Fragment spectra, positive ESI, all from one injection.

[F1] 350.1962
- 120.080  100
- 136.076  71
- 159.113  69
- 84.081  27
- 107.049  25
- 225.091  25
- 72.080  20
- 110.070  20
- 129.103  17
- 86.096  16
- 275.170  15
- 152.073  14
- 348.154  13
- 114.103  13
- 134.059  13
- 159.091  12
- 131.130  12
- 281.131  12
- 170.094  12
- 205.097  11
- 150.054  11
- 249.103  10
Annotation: Fragments: 136.076 C8H10NO+, 107.049 C7H7O+, 84.081 C5H10N+. Ion formula probably C19H28NO5+. Estimated probability 0.52. RT 2.9 min.

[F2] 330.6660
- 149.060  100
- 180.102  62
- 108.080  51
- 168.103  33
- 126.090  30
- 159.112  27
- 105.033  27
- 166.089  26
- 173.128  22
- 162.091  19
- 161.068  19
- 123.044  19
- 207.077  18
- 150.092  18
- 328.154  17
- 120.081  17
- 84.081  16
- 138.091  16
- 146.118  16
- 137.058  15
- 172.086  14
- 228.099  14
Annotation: Low-mass fragments fit 123.044 C7H7O2+, 108.080 C7H10N+, 84.081 C5H10N+. Formula: undetermined. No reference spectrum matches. RT 3.2 min.

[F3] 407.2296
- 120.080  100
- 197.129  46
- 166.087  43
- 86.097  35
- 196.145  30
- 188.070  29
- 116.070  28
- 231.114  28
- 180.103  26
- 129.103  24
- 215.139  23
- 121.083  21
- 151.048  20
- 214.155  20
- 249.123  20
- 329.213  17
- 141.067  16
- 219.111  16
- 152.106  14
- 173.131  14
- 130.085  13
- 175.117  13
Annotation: Ion formula probably C20H31N4O5+. Estimated probability 0.56. RT 3.3 min.
Structure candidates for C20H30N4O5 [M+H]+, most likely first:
- 0.15 Gln-Leu-Phe, CC(C)CC(NC(=O)C(N)CCC(N)=O)C(=O)NC(Cc1ccccc1)C(=O)O
- 0.09 Leu-Gln-Phe, CC(C)CC(N)C(=O)NC(CCC(N)=O)C(=O)NC(Cc1ccccc1)C(=O)O
- 0.76 something else

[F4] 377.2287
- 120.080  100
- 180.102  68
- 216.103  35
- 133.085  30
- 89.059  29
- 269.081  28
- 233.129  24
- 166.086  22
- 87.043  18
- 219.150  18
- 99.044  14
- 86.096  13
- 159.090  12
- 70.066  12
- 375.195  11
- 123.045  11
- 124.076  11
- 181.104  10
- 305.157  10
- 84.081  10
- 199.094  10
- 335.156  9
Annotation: Low-mass fragments fit 124.076 C7H10NO+, 99.044 C5H7O2+, 89.059 C4H9O2+, 87.043 C4H7O2+, 86.096 C5H12N+. Formula: undetermined. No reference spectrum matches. RT 3.5 min.

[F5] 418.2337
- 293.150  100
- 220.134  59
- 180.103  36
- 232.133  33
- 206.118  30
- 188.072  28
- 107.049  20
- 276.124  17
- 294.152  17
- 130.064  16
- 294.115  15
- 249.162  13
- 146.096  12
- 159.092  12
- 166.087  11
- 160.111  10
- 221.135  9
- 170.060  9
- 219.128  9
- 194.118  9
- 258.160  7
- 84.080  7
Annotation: Low-mass fragments fit 159.092 C10H11N2+, 146.096 C10H12N+, 84.080 C5H10N+. Formula: undetermined. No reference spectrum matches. RT 3.8 min.

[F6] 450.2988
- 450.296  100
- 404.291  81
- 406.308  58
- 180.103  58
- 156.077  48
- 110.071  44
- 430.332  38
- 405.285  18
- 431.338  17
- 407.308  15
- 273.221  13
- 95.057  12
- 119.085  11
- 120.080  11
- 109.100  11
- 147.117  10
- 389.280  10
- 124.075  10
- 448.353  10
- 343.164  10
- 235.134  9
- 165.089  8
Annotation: Losses from the precursor: CO2 to 406.308, CH2O2 to 404.291. Low-mass fragments fit 147.117 C11H15+, 119.085 C9H11+, 110.071 C5H8N3+. Formula: undetermined. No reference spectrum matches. RT 4.6 min.

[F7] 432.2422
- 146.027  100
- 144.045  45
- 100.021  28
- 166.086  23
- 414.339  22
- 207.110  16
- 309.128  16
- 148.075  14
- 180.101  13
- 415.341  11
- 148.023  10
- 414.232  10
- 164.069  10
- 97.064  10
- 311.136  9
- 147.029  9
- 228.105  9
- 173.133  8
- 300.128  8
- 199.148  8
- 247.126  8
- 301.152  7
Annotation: Losses from the precursor: H2O to 414.232. Low-mass fragments fit 173.133 C13H17+. Formula: undetermined. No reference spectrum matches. RT 4.6 min.

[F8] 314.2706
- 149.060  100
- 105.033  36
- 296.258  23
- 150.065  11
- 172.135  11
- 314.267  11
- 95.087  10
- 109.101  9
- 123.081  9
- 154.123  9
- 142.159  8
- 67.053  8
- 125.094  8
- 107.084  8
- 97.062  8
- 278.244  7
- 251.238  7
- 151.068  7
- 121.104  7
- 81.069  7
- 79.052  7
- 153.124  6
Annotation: Losses from the precursor: H2O to 296.258. Composition C18H36NO3+; not identified further. RT 4.9 min.

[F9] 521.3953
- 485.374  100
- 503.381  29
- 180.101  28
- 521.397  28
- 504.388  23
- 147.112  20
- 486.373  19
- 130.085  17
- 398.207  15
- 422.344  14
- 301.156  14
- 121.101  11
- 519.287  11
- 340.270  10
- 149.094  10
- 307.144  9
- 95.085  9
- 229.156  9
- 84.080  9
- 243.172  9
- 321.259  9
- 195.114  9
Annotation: Losses from the precursor: 2 H2O to 485.374. Fragment formulas: 485.374 C30H49N2O3+, 147.112 C6H15N2O2+, 130.085 C6H12NO2+. Likely formula C30H52N2O5 ([M+H]+, ion C30H53N2O5+). Likely class: Steroids and steroid derivatives. Estimated probability 0.79. RT 4.9 min.
Structure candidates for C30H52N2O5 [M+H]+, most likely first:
- 0.12 Lys-DCA, CC(CCC(=O)NC(CCCCN)C(=O)O)C1CCC2C3CCC4CC(O)CCC4(C)C3CC(O)C12C
- 0.10 Lys-CDCA, CC(CCC(=O)NC(CCCCN)C(=O)O)C1CCC2C3C(O)CC4CC(O)CCC4(C)C3CCC12C
- 0.05 CC(CCC(=O)NCCCCC(N)C(=O)O)C1CCC2C3CCC4CC(O)CCC4(C)C3CC(O)C12C
- 0.05 CC(CCC(=O)NCCCCC(N)C(=O)O)C1CCC2C3C(O)CC4CC(O)CCC4(C)C3CCC12C (in silico)
- 0.03 CC(CCC(=O)NCCCCC(N)C(=O)O)C1CCC2C3CC(O)C4CC(O)CCC4(C)C3CCC12C (in silico)
- 0.65 something else

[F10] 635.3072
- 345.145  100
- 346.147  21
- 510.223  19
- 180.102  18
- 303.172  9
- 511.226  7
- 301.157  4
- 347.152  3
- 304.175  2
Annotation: Fragment formulas: 510.223 C27H32N3O7+, 345.145 C18H21N2O5+, 303.172 C17H23N2O3+. Likely formula C34H42N4O8 ([M+H]+, ion C34H43N4O8+). Likely class: Tetrapyrroles and derivatives. Estimated probability 0.85. RT 5.1 min.

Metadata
Species: Homo sapiens
Mass spectrometer: maXis
Preparation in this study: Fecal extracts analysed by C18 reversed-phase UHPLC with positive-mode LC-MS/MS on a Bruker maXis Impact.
Treatment: baseline before ketone supplementation
Method: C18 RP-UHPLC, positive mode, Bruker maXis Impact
Time: baseline
Material: feces
Data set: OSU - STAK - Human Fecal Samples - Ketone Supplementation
Keywords: fecal, ketone, human
